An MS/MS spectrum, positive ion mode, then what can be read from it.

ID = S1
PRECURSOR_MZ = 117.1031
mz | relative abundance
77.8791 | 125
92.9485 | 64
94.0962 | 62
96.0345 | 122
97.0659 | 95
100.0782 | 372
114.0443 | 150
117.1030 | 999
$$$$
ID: C5H13N2O+; most likely C5H12N2O as [M+H]+. No structure assigned. RT = 48 s

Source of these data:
Sample origin: Homo sapiens
Acquired on: maXis
Preparation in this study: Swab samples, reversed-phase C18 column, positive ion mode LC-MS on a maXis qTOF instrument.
Method: C18 column, positive mode, maXis
Material: skin swab, navel
Title: Surferbiome Morocco
